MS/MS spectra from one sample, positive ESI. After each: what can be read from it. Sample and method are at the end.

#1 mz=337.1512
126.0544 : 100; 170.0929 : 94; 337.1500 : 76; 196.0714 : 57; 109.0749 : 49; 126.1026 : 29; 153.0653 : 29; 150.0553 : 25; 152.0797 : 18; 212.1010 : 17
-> Assigned ions: 196.0714 C8H10N3O3+, 170.0929 C7H12N3O2+, 126.0544 C6H8NO2+. Likely formula C15H20N4O5 ([M+H]+, ion C15H21N4O5+). Class: Carboxylic acids and derivatives. Confidence 0.87. RT = 0.4 min

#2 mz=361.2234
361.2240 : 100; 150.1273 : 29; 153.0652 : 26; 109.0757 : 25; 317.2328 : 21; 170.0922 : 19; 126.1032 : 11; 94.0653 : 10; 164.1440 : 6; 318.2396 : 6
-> Tentative formulas, best first: C19H29N4O3+, score 0.34. Losses from the precursor: CO2 to 317.2328. Fragments with one fitting formula: 170.0922 C7H12N3O2+, 150.1273 C10H16N+, 109.0757 C6H9N2+. RT = 4.6 min

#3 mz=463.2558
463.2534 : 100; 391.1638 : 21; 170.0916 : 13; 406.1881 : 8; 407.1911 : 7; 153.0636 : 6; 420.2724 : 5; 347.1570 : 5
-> Losses from the precursor: C4H8 to 407.1911. Fragments with one fitting formula: 170.0916 C7H12N3O2+. RT = 4.6 min

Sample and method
Source given for the study: food metagenome
Mass spectrometer: maXis
Sample: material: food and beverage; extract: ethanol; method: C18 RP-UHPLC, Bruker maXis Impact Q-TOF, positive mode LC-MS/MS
Project: Global Foodomics dataset 3500
Keywords: food
